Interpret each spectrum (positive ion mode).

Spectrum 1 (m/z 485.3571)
485.3583:100 C26H49N2O6+ (precursor),
102.0911:50 C5H12NO+,
302.1960:26 C15H28NO5+ (*OC(=O)CCC(=O)OC1CC(C)(C)N(CCO)C(C)(C)C1),
184.1695:9 C11H22NO+ (*C1CC(C)(C)N(CCO)C(C)(C)C1),
123.1167:3 C9H15+,
128.1069:2 C7H14NO+,
424.3050:2
What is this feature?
[M+H]+ of C26H48N2O6, probably CC1(C)CC(OC(=O)CCC(=O)OC2CC(C)(C)N(CCO)C(C)(C)C2)CC(C)(C)N1CCO. Estimated probability 0.72. Eluted at 0.7 min.
Ranked candidates for C26H48N2O6 [M+H]+: CC1(C)CC(OC(=O)CCC(=O)OC2CC(C)(C)N(CCO)C(C)(C)C2)CC(C)(C)N1CCO 0.72; CCON1C(C)(C)CC(OC(=O)CCC(=O)OC2CC(C)(C)N(OCC)C(C)(C)C2)CC1(C)C 0.04; something else 0.24

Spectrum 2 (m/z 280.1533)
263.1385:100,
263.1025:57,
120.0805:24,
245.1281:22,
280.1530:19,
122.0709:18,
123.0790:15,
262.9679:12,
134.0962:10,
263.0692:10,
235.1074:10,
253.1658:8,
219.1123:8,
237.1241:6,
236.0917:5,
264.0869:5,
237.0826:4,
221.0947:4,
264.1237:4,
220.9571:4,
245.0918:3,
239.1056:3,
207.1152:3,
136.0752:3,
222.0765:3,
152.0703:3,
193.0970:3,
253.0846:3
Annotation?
Likely metal adduct ion. Estimated probability 0.63. Eluted at 1.0 min.

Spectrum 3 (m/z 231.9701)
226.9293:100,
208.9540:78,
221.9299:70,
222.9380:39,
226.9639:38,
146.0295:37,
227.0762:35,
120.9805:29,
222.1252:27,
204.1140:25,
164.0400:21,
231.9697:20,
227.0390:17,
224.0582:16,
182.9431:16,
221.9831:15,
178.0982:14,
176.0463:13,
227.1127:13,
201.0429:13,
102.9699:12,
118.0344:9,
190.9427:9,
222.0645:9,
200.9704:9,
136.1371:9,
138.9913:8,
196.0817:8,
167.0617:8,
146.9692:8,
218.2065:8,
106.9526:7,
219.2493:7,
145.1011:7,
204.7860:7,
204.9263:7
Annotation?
No annotation. Eluted at 0.6 min.

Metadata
Source given for the study: environmental samples
Instrument: LTQ Orbitrap Elite
Sample metadata: extract: solid phase extraction, PPL 200 mg; material: bulk seawater dissolved organic matter
Project: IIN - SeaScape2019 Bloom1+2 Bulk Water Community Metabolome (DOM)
